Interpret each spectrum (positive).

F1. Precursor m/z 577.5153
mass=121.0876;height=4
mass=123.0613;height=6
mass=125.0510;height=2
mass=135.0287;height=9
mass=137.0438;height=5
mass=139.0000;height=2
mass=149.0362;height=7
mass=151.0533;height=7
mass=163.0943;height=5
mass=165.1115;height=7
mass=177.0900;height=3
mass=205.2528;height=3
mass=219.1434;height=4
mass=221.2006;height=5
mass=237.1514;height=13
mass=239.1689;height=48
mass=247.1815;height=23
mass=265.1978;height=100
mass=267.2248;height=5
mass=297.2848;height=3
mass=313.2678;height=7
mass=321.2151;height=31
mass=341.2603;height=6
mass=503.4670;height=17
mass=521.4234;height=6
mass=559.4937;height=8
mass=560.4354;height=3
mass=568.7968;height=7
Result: Ion formula C37H69O4+; adduct and structure open. A better scan would help confirm this. Retention 62.1 min.

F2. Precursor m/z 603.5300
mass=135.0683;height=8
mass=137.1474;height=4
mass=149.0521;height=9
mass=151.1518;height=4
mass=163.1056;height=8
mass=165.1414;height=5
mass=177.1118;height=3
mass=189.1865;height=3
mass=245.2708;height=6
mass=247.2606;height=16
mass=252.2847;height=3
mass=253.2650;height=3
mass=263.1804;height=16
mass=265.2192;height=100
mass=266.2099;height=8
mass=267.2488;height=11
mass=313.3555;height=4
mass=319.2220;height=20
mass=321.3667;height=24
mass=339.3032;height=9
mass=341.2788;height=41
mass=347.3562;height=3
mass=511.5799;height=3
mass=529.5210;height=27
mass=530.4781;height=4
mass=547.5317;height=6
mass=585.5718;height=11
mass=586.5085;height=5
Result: Tentative composition C39H71O4+. A better scan would help confirm this. Retention 62.2 min.

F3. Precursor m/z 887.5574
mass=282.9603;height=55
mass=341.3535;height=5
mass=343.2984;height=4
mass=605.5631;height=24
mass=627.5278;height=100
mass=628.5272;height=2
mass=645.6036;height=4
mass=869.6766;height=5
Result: Ion C45H85NaO13P+, likely [M+Na]+ of C45H85O13P; structure open. A better scan would help confirm this. Retention 62.2 min.
Annotated peaks: 627.5278 C39H72NaO4+

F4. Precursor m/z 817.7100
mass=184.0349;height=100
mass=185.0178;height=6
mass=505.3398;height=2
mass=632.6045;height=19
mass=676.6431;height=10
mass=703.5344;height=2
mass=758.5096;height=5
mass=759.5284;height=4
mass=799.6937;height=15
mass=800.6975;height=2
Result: Ion formula C47H98N2O6P+; adduct and structure open. A better scan would help confirm this. Retention 62.3 min.

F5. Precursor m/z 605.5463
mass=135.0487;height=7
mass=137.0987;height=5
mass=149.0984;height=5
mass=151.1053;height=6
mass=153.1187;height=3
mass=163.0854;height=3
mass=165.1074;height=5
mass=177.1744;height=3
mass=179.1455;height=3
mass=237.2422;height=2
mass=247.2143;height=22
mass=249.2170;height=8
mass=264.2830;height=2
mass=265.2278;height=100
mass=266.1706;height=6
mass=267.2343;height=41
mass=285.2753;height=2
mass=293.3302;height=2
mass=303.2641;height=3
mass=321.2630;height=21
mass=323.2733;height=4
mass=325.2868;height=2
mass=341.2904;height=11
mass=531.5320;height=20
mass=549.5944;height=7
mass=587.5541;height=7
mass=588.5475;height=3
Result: Tentative composition C39H73O4+. A better scan would help confirm this. Retention 62.5 min.

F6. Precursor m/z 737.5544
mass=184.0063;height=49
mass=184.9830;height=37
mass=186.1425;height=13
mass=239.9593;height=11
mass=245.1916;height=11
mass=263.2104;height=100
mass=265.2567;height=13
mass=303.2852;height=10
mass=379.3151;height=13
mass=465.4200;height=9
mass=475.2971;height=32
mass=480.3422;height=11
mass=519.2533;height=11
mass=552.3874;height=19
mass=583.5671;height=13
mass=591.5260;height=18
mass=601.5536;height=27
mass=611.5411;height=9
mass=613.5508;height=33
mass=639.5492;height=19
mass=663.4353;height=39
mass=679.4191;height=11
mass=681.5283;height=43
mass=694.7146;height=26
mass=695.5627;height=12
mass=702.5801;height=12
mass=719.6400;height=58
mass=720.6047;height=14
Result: Tentative composition C42H78N2O6P+. A better scan would help confirm this. Retention 62.5 min.

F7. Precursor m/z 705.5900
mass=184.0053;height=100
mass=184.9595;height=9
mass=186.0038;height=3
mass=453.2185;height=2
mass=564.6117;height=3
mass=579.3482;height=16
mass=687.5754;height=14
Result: Tentative composition C39H82N2O6P+. A better scan would help confirm this. Some main peaks are unassigned, so the spectrum may be mixed. Retention 62.8 min.

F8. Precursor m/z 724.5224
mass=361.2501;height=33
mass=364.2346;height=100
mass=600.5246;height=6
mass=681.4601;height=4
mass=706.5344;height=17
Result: Tentative composition C41H75NO7P+. A better scan would help confirm this. Retention 62.9 min.

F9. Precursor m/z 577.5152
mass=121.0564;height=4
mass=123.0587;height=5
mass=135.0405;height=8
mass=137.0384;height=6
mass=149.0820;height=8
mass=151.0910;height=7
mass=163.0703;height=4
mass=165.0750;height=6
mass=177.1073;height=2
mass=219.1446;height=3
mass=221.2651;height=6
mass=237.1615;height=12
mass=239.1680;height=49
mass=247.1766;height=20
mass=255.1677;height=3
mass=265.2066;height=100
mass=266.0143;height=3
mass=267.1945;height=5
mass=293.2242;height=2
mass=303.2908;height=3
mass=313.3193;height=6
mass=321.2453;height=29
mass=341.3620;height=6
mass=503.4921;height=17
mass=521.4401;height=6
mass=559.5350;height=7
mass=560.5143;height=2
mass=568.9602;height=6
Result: Tentative composition C37H69O4+. A better scan would help confirm this. Retention 63.1 min.

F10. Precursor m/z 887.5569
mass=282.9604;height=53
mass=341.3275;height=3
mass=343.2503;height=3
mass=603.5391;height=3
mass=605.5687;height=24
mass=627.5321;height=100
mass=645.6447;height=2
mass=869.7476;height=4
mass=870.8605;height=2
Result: Ion C47H84O13P+, likely [M+H]+ of C47H83O13P; structure open. Retention 63.2 min.
Annotated peaks: 627.5321 C41H71O4+

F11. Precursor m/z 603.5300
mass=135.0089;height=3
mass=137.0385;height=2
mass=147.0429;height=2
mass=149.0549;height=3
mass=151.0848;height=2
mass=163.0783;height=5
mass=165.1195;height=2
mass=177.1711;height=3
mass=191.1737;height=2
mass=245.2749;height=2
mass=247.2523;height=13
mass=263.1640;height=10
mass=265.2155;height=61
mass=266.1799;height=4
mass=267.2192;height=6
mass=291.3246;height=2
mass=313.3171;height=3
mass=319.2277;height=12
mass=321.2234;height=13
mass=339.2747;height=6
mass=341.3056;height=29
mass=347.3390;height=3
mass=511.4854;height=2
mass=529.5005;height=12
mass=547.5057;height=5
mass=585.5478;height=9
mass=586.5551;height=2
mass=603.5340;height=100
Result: Ion formula C39H71O4+; adduct and structure open. A better scan would help confirm this. Retention 63.2 min.

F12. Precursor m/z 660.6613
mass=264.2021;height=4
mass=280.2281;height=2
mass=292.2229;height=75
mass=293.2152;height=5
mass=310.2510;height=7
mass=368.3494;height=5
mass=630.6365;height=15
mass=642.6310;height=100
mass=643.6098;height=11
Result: Ion formula C44H86NO2+; adduct and structure open. A better scan would help confirm this. Retention 63.3 min.

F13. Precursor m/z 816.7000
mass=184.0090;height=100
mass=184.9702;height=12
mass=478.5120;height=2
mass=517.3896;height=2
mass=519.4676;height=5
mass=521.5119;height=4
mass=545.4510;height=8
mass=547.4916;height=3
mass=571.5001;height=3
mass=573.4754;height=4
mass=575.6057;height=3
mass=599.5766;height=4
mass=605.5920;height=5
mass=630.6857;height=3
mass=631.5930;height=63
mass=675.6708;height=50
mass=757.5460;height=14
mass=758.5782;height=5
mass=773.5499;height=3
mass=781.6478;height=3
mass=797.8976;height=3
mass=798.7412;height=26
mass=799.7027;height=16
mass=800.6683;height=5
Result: Tentative composition C51H94NO6+. A better scan would help confirm this. Some main peaks are unassigned, so the spectrum may be mixed. Retention 63.3 min.

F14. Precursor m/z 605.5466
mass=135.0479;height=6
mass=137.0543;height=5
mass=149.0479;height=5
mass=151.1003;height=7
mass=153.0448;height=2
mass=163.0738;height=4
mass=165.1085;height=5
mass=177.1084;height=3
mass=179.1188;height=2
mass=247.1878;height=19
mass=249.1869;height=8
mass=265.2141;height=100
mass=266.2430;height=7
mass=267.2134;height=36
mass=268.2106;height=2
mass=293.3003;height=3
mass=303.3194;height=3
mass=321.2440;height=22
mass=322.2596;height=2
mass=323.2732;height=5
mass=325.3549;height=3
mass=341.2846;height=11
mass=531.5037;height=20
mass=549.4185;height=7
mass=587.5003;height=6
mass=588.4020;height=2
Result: Tentative composition C39H73O4+. A better scan would help confirm this. Retention 63.5 min.

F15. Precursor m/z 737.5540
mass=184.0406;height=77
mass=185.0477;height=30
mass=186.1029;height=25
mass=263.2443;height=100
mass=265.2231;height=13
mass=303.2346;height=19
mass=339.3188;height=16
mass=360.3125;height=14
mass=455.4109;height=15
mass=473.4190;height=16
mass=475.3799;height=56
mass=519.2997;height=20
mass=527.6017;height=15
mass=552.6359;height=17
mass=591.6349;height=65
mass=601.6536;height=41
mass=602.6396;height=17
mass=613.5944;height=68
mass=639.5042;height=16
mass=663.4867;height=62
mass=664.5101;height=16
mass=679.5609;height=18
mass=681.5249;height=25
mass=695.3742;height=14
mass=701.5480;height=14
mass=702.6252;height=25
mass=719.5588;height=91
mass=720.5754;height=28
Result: Tentative composition C42H78N2O6P+. A better scan would help confirm this. Retention 63.7 min.

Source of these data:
Source: Homo sapiens
Mass spectrometer: LTQ Orbitrap Velos
Preparation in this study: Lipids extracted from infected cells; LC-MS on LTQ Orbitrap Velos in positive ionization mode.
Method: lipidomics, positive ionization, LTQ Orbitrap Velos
Treatment: icSARS-CoV delta ORF6 mutant infection
Material: cells
Dose: MOI 5
Strain: 2B4
Time: 0 h post-infection
Dataset: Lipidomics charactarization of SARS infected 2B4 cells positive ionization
